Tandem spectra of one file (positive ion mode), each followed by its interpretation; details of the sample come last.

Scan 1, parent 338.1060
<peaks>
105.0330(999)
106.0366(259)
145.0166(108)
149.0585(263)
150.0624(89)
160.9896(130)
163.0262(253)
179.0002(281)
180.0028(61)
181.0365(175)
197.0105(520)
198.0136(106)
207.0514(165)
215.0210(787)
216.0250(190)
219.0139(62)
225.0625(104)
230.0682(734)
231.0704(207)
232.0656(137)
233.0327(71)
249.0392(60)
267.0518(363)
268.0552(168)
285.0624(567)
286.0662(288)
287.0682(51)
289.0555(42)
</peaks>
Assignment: Best ion formula, uncertain: C18H18NaO5+. The selected precursor is its M+1 isotope peak. tR 221 s.

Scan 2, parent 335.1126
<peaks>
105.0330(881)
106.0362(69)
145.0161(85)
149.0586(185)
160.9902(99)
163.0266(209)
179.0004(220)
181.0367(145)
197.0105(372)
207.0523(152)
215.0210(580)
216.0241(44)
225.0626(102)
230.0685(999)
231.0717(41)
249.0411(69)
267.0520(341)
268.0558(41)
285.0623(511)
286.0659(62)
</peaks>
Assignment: Reads as metal adduct ion. Confidence 0.52. tR 223 s.

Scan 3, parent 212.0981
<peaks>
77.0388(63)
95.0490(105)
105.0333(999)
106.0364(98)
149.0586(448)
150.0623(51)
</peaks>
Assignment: Tentatively 2-(2-Hydroxyethoxy)ethyl benzoate, O=C(OCCOCCO)c1ccccc1 (C11H14O4, [M+H]+). Class: Benzene and substituted derivatives. The selected precursor is its M+1 isotope peak. Confidence 0.69. tR 224 s.

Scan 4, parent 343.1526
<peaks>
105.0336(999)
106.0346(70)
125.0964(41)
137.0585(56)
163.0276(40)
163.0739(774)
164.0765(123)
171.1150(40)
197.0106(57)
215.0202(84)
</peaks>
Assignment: Tentatively Di(propylene glycol) dibenzoate, CC(COCC(C)OC(=O)c1ccccc1)OC(=O)c1ccccc1 (C20H22O5, [M+H]+). Class: Benzene and substituted derivatives. Confidence 0.58. tR 231 s.
Structure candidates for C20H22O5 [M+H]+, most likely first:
Di(propylene glycol) dibenzoate, CC(COCC(C)OC(=O)c1ccccc1)OC(=O)c1ccccc1 (58%)
2-(2-benzoyloxypropoxy)propyl benzoate, CC(COC(=O)c1ccccc1)OCC(C)OC(=O)c1ccccc1 (11%)
3-(3-benzoyloxypropoxy)propyl benzoate, O=C(OCCCOCCCOC(=O)c1ccccc1)c1ccccc1 (10%)
2-(1-benzoyloxypropan-2-yloxy)propyl benzoate, CC(COC(=O)c1ccccc1)OC(C)COC(=O)c1ccccc1 (9%)
other (12%)
Assigned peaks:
105.0336: C7H5O+
125.0964: C8H13O+
137.0585: C8H9O2+
163.0739: C10H11O2+
171.1150: C13H15+

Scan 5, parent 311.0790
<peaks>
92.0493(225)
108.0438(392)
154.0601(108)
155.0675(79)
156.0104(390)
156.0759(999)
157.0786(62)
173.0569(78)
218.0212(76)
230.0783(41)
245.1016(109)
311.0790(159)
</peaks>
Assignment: Likely Sulfadimethoxine, COc1cc(NS(=O)(=O)c2ccc(N)cc2)nc(OC)n1 (C12H14N4O4S, [M+H]+). Confidence 0.79. tR 232 s.
Structure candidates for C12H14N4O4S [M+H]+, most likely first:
Sulfadimethoxine, COc1cc(NS(=O)(=O)c2ccc(N)cc2)nc(OC)n1 (79%)
sulphamoprine, COc1cc(OC)nc(NS(=O)(=O)c2ccc(N)cc2)n1 (9%)
Sulfadoxine, COc1ncnc(NS(=O)(=O)c2ccc(N)cc2)c1OC (5%)
other (7%)
Assigned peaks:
92.0493: C6H6N+ (piece *c1ccc(N)cc1)
108.0438: C6H6NO+
154.0601: C6H8N3O2+ (piece *Nc1cc(OC)nc(OC)n1)
156.0104: C6H6NO2S+ (piece *S(=O)(=O)c1ccc(N)cc1)
156.0759: C6H10N3O2+ (piece *Nc1cc(OC)nc(OC)n1)
218.0212: C6H8N3O4S+ (piece *S(=O)(=O)Nc1cc(OC)nc(OC)n1)
245.1016: C12H13N4O2+ loss of H2O2S
311.0790: precursor

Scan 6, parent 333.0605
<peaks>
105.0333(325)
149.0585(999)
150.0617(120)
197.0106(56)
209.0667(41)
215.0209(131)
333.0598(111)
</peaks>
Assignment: Likely Sulfadimethoxine, COc1cc(NS(=O)(=O)c2ccc(N)cc2)nc(OC)n1 (C12H14N4O4S, [M+Na]+). Class: Benzene and substituted derivatives. Another ion of the same compound would help confirm this. Confidence 0.74. tR 232 s.
Assigned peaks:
105.0333: C7H5O+
149.0585: C9H9O2+
333.0598: precursor

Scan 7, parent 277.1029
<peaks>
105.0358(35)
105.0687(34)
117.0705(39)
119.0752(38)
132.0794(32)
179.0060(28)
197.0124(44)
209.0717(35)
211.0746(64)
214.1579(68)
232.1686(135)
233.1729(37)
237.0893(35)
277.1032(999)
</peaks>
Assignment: Best ion formula, uncertain: C13H18NaO5+. This scan alone may not settle the call. tR 234 s.

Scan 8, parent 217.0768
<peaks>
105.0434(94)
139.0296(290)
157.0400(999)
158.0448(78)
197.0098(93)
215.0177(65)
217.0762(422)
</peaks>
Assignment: Tentatively Methyldiphenylphosphine oxide, CP(=O)(c1ccccc1)c1ccccc1 (C13H13OP, [M+H]+). Much of the strong signal is not assigned to this ion. tR 234 s.

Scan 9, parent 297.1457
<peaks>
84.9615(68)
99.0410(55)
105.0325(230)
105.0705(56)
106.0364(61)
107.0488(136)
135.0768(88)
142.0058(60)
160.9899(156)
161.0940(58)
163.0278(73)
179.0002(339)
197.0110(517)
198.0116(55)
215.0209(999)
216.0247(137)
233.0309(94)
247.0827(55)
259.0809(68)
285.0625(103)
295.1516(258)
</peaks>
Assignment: Ion formula C19H21O3+; adduct and structure open. This scan alone may not settle the call. Much of the strong signal is not assigned to this ion. tR 234 s.

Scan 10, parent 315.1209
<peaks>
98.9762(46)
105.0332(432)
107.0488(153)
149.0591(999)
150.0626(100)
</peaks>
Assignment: Likely Diethylene glycol dibenzoate, O=C(OCCOCCOC(=O)c1ccccc1)c1ccccc1 (C18H18O5, [M+H]+). This scan alone may not settle the call. Confidence 0.84. tR 245 s.
Structure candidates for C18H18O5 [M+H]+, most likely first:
Diethylene glycol dibenzoate, O=C(OCCOCCOC(=O)c1ccccc1)c1ccccc1 (84%)
other (16%)
Assigned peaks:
105.0332: C7H5O+ benzoyl
107.0488: C7H7O+ (piece *C(=O)c1ccccc1)
149.0591: C9H9O2+ (piece *CCOC(=O)c1ccccc1)

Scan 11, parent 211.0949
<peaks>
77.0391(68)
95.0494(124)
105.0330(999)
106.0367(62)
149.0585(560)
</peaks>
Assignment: Likely 2-(2-Hydroxyethoxy)ethyl benzoate, O=C(OCCOCCO)c1ccccc1 (C11H14O4, [M+H]+). Class: Benzene and substituted derivatives. Confidence 0.75. tR 249 s.
Structure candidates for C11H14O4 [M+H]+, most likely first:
2-(2-Hydroxyethoxy)ethyl benzoate, O=C(OCCOCCO)c1ccccc1 (75%)
other (25%)
Assigned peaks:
77.0391: C6H5+ phenyl
95.0494: C6H7O+
105.0330: C7H5O+ benzoyl
149.0585: C9H9O2+ (piece *CCOC(=O)c1ccccc1)

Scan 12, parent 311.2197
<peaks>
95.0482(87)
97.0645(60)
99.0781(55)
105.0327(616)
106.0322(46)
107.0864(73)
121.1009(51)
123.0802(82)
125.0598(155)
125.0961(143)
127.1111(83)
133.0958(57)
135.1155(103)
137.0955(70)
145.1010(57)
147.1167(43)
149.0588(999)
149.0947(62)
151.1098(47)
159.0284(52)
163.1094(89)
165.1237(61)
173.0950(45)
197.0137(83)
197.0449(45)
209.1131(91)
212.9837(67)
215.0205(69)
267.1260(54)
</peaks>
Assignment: C18H31O4+; most likely C18H30O4 as [M+H]+. No structure assigned. Confidence 0.73. tR 262 s.
Assigned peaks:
95.0482: C6H7O+
97.0645: C6H9O+
105.0327: C7H5O+
121.1009: C9H13+
123.0802: C8H11O+
125.0598: C7H9O2+
125.0961: C8H13O+
127.1111: C8H15O+
135.1155: C10H15+
137.0955: C9H13O+
145.1010: C11H13+
147.1167: C11H15+
149.0588: C9H9O2+
149.0947: C10H13O+
151.1098: C10H15O+

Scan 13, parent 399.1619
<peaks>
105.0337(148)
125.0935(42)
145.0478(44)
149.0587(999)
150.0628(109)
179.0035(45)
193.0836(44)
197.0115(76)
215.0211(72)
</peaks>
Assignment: C19H27O9+; most likely C19H26O9 as [M+H]+. No structure assigned. Class: Benzene and substituted derivatives. Confidence 0.88. tR 270 s.
Structure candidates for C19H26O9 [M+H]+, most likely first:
O=C(O)CCC(=O)OCCOCCOCCOCCOC(=O)c1ccccc1 (in silico) (20%)
other (80%)
Assigned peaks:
105.0337: C7H5O+
145.0478: C6H9O4+
149.0587: C9H9O2+
193.0836: C11H13O3+

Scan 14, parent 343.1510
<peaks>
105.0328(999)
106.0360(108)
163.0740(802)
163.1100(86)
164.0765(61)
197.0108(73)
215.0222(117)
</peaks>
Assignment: Tentatively Di(propylene glycol) dibenzoate, CC(COCC(C)OC(=O)c1ccccc1)OC(=O)c1ccccc1 (C20H22O5, [M+H]+). Class: Benzene and substituted derivatives. Confidence 0.59. tR 270 s.
Structure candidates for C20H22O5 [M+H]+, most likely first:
Di(propylene glycol) dibenzoate, CC(COCC(C)OC(=O)c1ccccc1)OC(=O)c1ccccc1 (59%)
2-(2-benzoyloxypropoxy)propyl benzoate, CC(COC(=O)c1ccccc1)OCC(C)OC(=O)c1ccccc1 (11%)
3-(3-benzoyloxypropoxy)propyl benzoate, O=C(OCCCOCCCOC(=O)c1ccccc1)c1ccccc1 (10%)
2-(1-benzoyloxypropan-2-yloxy)propyl benzoate, CC(COC(=O)c1ccccc1)OC(C)COC(=O)c1ccccc1 (9%)
other (11%)
Assigned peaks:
105.0328: C7H5O+
163.0740: C10H11O2+
163.1100: C11H15O+

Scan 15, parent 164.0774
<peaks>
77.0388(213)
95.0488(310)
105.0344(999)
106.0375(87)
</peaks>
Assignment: Best ion formula, uncertain: C10H11O2+. The selected precursor is its M+1 isotope peak. tR 273 s.

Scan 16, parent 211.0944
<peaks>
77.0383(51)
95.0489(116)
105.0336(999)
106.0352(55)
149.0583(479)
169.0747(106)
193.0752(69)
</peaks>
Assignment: Likely 2-(2-Hydroxyethoxy)ethyl benzoate, O=C(OCCOCCO)c1ccccc1 (C11H14O4, [M+H]+). Confidence 0.73. tR 286 s.
Structure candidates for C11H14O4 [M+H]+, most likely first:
2-(2-Hydroxyethoxy)ethyl benzoate, O=C(OCCOCCO)c1ccccc1 (73%)
other (27%)
Assigned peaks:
77.0383: C6H5+ phenyl
95.0489: C6H7O+
105.0336: C7H5O+ benzoyl
149.0583: C9H9O2+ (piece *CCOC(=O)c1ccccc1)

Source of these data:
Source: Homo sapiens
MS platform: maXis
Preparation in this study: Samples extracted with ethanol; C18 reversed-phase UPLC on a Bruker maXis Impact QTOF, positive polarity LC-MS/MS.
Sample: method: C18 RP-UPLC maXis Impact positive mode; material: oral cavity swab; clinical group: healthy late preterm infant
